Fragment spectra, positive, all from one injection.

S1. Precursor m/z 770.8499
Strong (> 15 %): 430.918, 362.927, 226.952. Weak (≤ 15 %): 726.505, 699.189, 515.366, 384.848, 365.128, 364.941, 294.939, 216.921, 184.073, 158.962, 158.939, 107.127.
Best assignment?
Reads as salt cluster ion (C11H7O18F6Na10+). This scan alone may not settle the call. (p = 0.88). It comes off at 13.3 min.

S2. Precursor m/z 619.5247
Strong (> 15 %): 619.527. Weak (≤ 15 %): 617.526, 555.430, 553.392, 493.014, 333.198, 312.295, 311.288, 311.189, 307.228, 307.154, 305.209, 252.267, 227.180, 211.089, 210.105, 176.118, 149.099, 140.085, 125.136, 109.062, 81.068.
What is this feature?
Ion formula probably C39H71O5+. This scan alone may not settle the call. It comes off at 12.9 min.

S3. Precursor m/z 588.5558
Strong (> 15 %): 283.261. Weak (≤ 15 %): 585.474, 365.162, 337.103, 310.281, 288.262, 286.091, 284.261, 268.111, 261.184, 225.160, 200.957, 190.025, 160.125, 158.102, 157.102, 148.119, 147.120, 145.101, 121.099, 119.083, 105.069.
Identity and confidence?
Ion formula probably C35H74NO5+. This scan alone may not settle the call. It comes off at 12.9 min.

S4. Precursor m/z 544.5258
Strong (> 15 %): 284.271, 283.263 [C18H35O2+]. Weak (≤ 15 %): 365.130, 337.099, 313.909, 303.949, 286.295, 263.955, 262.254, 233.077, 229.046, 213.092, 211.212, 121.062, 109.101 [C8H13+], 85.065 [C5H9O+].
Identity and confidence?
Likely formula C33H66O4 ([M+NH4]+, ion C33H70NO4+). (p = 0.75). It comes off at 13.0 min.

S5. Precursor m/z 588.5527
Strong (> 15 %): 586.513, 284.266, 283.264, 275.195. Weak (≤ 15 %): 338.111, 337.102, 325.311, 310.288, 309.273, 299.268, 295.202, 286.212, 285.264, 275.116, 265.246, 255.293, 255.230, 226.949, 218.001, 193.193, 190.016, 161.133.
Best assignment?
Ion formula probably C35H74NO5+. This scan alone may not settle the call. It comes off at 13.0 min.

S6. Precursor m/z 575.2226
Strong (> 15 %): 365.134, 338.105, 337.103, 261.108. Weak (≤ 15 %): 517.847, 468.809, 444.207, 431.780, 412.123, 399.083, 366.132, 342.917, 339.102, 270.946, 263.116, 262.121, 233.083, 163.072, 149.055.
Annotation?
Candidate ion formulas, none certain: C28H35N2O11+ 0.09. It comes off at 13.4 min.

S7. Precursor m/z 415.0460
Strong (> 15 %): 265.014, 149.060 [C9H9O2+], 105.032 [C5H3N3+•]. Weak (≤ 15 %): 399.076, 396.770, 376.768, 302.867, 298.793, 292.908, 286.881, 283.022 [C10H8ClN4O4+], 241.978 [C8H5ClN3O2S+], 239.998 [C9H7ClN3OS+], 238.999, 232.009, 215.024, 212.985, 200.984, 194.865, 177.001 [C9H5O2S+], 132.972, 101.938.
Best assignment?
Likely formula C15H15ClN4O6S ([M+H]+, ion C15H16ClN4O6S+). This scan alone may not settle the call. (p = 0.83). It comes off at 13.7 min.
Candidates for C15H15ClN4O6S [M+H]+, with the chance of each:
CCOC(=O)c1ccccc1S(=O)(=O)NC(=O)Nc1nc(Cl)cc(OC)n1: 0.39
something else: 0.61

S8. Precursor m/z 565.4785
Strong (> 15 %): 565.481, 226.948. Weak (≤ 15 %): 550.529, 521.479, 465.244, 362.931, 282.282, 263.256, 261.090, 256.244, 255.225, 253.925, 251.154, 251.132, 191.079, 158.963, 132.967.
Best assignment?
Composition C33H66NaO5+; not identified further. This ion alone may not settle the call. It comes off at 12.9 min.

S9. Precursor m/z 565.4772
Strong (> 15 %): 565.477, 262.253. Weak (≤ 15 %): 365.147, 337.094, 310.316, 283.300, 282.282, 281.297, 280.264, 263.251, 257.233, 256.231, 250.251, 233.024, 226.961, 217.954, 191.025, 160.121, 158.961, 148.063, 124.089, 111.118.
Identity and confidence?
Ion formula probably C33H66NaO5+. This ion alone may not settle the call. It comes off at 13.0 min.

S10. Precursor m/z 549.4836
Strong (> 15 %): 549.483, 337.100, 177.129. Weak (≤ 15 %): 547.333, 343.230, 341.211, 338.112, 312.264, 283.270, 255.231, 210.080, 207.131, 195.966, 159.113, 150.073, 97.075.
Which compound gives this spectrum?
Ion formula probably C33H66NaO4+. This ion alone may not settle the call. It comes off at 12.9 min.

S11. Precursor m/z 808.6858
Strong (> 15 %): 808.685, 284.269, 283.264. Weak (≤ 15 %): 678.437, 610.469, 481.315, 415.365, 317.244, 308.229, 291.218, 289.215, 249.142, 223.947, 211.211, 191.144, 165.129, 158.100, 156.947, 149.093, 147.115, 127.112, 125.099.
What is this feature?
Fragments with one fitting formula: 127.112 C8H15O+. It comes off at 13.0 min.

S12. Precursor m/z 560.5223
Strong (> 15 %): 283.263 [C18H35O2+], 256.238, 255.231 [C16H31O2+]. Weak (≤ 15 %): 365.136, 337.117, 309.278, 297.288, 284.272, 262.251 [C18H32N+], 257.233, 226.954, 211.205 [C14H27O+], 147.013, 139.044, 133.101 [C10H13+].
Identity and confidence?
Likely formula C33H66O5 ([M+NH4]+, ion C33H70NO5+). This scan alone may not settle the call. (p = 0.86). It comes off at 12.9 min.

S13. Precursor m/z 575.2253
Strong (> 15 %): 365.133 [C20H22NaO5+], 338.109, 337.102 [C18H18NaO5+], 261.111 [C15H17O4+], 233.075. Weak (≤ 15 %): 511.982, 510.755, 484.248, 479.354, 473.215, 467.739, 452.812, 447.146, 415.055, 382.279, 365.305, 268.059, 262.108, 243.110, 233.041 [C10H10NaO5+], 216.911, 169.975.
Which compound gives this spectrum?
Likely formula C31H36O9 ([M+Na]+, ion C31H36NaO9+). This scan alone may not settle the call. (p = 0.73). It comes off at 13.6 min.

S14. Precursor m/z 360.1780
Strong (> 15 %): 163.075 [C10H11O2+], 105.034 [C7H5O+]. Weak (≤ 15 %): 158.997, 119.085, 106.036, 105.065, 77.040.
Which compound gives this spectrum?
Ion formula probably C20H26NO5+. (p = 0.63). It comes off at 13.0 min.
Candidates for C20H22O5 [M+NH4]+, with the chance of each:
Di(propylene glycol) dibenzoate, CC(COCC(C)OC(=O)c1ccccc1)OC(=O)c1ccccc1: 0.29
2-(2-benzoyloxypropoxy)propyl benzoate, CC(COC(=O)c1ccccc1)OCC(C)OC(=O)c1ccccc1: 0.19
2-(1-benzoyloxypropan-2-yloxy)propyl benzoate, CC(COC(=O)c1ccccc1)OC(C)COC(=O)c1ccccc1: 0.06
3-(3-benzoyloxypropoxy)propyl benzoate, O=C(OCCCOCCCOC(=O)c1ccccc1)c1ccccc1: 0.04
something else: 0.42

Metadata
Organism: Homo sapiens
MS platform: maXis
Study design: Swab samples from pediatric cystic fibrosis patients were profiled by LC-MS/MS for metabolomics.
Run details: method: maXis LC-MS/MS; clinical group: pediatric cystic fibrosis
Data set: Pediatric CF samples
